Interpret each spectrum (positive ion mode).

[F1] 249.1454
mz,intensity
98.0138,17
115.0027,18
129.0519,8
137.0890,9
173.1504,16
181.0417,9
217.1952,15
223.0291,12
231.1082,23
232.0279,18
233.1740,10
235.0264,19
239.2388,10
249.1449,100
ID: Ion formula C13H22NaO3+; adduct and structure open. Another ion of the same compound would help confirm this. Retention time: 289 s.

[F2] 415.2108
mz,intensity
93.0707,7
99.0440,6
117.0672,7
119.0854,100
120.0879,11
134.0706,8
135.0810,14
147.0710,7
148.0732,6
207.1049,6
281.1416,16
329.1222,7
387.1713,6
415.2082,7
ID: Peaks explained: 135.0810 C9H11O+, 119.0854 C9H11+, 99.0440 C5H7O2+, 93.0707 C7H9+. Best ion formula, uncertain: C22H32NaO6+. Estimated probability 0.87. Retention time: 324 s.

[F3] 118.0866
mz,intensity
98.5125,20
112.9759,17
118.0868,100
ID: Best ion formula, uncertain: C5H12NO2+. This scan alone may not settle the call. Retention time: 336 s.

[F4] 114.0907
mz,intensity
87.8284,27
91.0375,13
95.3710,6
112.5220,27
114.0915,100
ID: Ion formula C6H12NO+; adduct and structure open. This scan alone may not settle the call. Retention time: 309 s.

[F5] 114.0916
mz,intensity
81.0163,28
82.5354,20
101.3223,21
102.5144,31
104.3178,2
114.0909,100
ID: Ion formula C6H12NO+; adduct and structure open. This scan alone may not settle the call. Retention time: 335 s.

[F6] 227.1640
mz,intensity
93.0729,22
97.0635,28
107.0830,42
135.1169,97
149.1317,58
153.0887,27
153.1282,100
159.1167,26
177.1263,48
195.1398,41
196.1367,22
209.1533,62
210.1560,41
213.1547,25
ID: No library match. Tentative formulas, best first: C13H23O3+ (score 0.88, explains 49%). Assuming C13H23O3+: fragment formulas: 209.1533 C13H21O2+, 153.1282 C10H17O+, 135.1169 C10H15+. Losses from the precursor: H2O to 209.1533. Retention time: 284 s.

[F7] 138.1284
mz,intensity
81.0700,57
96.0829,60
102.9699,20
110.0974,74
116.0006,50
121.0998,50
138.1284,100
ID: Main product ions: 121.0998 C9H13+, 110.0974 C7H12N+, 81.0700 C6H9+. Likely formula C9H15N ([M+H]+, ion C9H16N+). Estimated probability 0.73. Retention time: 292 s.

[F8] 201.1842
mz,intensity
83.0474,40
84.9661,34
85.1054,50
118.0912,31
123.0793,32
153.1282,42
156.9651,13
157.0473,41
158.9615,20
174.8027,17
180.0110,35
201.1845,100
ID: Best ion formula, uncertain: C12H25O2+. Another ion of the same compound would help confirm this. Some main peaks are unassigned, so the spectrum may be mixed. Retention time: 312 s.

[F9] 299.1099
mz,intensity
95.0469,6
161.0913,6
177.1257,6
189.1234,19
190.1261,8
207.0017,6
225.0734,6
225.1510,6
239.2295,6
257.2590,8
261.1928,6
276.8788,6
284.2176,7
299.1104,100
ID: Ion formula C12H20NaO7+; adduct and structure open. Another ion of the same compound would help confirm this. Retention time: 328 s.

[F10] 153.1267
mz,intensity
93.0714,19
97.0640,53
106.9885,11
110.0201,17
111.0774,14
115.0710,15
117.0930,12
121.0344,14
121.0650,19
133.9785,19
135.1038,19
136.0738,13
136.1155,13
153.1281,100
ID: Ion formula C10H17O+; adduct and structure open. This scan alone may not settle the call. Some main peaks are unassigned, so the spectrum may be mixed. Retention time: 322 s.

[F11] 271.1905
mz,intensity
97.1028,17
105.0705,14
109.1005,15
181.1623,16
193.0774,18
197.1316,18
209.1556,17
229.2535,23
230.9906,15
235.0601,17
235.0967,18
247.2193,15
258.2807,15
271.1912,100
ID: Fragment formulas: 109.1005 C8H13+, 105.0705 C8H9+. Best ion formula, uncertain: C15H27O4+. Some main peaks are unassigned, so the spectrum may be mixed. Retention time: 302 s.

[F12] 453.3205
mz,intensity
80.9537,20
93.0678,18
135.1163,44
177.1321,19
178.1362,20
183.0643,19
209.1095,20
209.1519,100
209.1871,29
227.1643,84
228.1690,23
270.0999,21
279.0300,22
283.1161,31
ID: Assigned ions: 227.1643 C13H23O3+, 209.1519 C13H21O2+. Best ion formula, uncertain: C26H45O6+. Some main peaks are unassigned, so the spectrum may be mixed. Retention time: 322 s.

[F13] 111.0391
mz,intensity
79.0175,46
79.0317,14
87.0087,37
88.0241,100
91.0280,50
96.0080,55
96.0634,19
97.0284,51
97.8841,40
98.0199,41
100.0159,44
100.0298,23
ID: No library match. No confident formula. Retention time: 312 s.

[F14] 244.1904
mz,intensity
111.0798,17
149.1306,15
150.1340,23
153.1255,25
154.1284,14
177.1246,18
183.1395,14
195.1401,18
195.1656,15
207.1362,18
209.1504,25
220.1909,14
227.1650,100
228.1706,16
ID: Peaks explained: 227.1650 C13H23O3+, 111.0798 C7H11O+. Ion formula C13H26NO3+; adduct and structure open. Some main peaks are unassigned, so the spectrum may be mixed. Retention time: 326 s.

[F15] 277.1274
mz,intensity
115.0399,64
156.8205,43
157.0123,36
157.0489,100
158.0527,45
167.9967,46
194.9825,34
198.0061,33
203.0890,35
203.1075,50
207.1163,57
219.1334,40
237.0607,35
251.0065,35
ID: Fragments: 157.0489 C7H9O4+, 115.0399 C5H7O3+. [M+H]+ of C12H20O7; best candidate, uncertain: Triethyl citrate, CCOC(=O)CC(O)(CC(=O)OCC)C(=O)OCC. Some main peaks are unassigned, so the spectrum may be mixed. Retention time: 333 s.

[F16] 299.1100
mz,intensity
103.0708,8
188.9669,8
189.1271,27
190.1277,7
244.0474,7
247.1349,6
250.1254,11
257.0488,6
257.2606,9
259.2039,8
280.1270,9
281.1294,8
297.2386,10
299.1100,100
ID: Ion formula C12H20NaO7+; adduct and structure open. Another ion of the same compound would help confirm this. Retention time: 298 s.

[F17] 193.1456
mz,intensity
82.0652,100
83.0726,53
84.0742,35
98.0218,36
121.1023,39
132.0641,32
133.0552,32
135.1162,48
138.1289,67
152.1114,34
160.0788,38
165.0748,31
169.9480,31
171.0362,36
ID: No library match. No confident formula. Low-mass fragments fit 138.1289 C9H16N+, 121.1023 C9H13+, 82.0652 C5H8N+. Retention time: 292 s.

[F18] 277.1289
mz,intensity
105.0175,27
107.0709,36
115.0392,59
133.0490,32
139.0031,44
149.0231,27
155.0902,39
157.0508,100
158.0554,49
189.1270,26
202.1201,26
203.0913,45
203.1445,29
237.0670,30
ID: Fragments: 203.0913 C9H15O5+, 157.0508 C7H9O4+, 133.0490 C5H9O4+, 115.0392 C5H7O3+, 107.0709 C4H11O3+, 105.0175 C3H5O4+. [M+H]+ of C12H20O7; best candidate, uncertain: Triethyl citrate, CCOC(=O)CC(O)(CC(=O)OCC)C(=O)OCC. Retention time: 285 s.

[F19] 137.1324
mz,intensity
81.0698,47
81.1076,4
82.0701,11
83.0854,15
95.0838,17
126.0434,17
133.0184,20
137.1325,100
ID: Fragment formulas: 83.0854 C6H11+, 81.0698 C6H9+. Ion formula C10H17+; adduct and structure open. Retention time: 298 s.

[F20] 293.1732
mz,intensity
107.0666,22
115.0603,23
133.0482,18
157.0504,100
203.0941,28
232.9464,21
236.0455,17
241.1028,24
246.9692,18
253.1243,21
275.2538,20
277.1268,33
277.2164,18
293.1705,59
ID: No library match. No confident formula. Retention time: 288 s.

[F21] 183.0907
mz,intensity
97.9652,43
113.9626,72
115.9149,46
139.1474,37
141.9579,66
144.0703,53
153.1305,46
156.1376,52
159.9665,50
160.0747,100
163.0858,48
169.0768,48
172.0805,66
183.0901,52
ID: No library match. No confident formula. Retention time: 322 s.

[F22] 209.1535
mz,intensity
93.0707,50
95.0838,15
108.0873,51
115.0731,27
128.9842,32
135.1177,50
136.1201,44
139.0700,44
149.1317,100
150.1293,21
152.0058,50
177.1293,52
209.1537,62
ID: Main product ions: 149.1317 C11H17+, 135.1177 C10H15+, 93.0707 C7H9+. Best ion formula, uncertain: C13H21O2+. Retention time: 332 s.

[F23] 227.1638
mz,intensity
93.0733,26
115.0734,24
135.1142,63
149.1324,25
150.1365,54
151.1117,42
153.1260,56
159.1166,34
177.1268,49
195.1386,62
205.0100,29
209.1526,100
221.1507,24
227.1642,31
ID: Peaks explained: 209.1526 C13H21O2+, 195.1386 C12H19O2+, 177.1268 C12H17O+, 159.1166 C12H15+, 153.1260 C10H17O+, 151.1117 C10H15O+. Ion formula C13H23O3+; adduct and structure open. Retention time: 326 s.

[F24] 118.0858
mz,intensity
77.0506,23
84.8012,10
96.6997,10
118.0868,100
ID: Best ion formula, uncertain: C5H12NO2+. This scan alone may not settle the call. Retention time: 338 s.

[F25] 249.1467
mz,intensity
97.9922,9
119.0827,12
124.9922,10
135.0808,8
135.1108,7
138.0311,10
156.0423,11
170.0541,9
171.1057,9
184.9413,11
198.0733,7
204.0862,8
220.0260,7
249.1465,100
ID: Ion formula C13H22NaO3+; adduct and structure open. Another ion of the same compound would help confirm this. Retention time: 323 s.

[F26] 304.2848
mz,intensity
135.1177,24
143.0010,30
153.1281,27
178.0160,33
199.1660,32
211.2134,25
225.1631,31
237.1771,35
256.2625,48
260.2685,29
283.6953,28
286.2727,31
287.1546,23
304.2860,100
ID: Peaks explained: 286.2727 C17H36NO2+, 256.2625 C16H34NO+. Best ion formula, uncertain: C17H38NO3+. Retention time: 313 s.

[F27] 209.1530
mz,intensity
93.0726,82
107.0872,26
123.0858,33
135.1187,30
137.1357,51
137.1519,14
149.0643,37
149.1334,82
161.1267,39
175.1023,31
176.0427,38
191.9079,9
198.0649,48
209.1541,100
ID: Ion formula C13H21O2+; adduct and structure open. This scan alone may not settle the call. Some main peaks are unassigned, so the spectrum may be mixed. Retention time: 304 s.

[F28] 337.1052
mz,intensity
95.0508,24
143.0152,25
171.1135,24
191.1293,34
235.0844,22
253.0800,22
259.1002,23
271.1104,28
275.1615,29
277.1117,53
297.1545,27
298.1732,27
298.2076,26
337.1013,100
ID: Ion formula C18H18NaO5+; adduct and structure open. Another ion of the same compound would help confirm this. Some main peaks are unassigned, so the spectrum may be mixed. Retention time: 333 s.

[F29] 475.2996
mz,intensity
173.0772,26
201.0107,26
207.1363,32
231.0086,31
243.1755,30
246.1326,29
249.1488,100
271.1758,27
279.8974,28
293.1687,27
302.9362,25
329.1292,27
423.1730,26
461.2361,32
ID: Best ion formula, uncertain: C26H44NaO6+. Another ion of the same compound would help confirm this. Some main peaks are unassigned, so the spectrum may be mixed. Retention time: 332 s.

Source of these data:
Study organism: Homo sapiens
MS platform: maXis
Preparation in this study: Products extracted in 50:50 ethanol/water, dried, resuspended with internal standards (fluconazole, amitriptyline); UPLC C18 column, maXis Q-TOF, positive ESI, data-dependent MS/MS, m/z 80-2000.
Study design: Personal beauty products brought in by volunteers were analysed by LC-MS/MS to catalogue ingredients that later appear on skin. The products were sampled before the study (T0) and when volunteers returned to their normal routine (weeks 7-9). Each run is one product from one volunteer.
Method: UPLC-Q-TOF maXis positive mode
Material: personal beauty product
Dataset: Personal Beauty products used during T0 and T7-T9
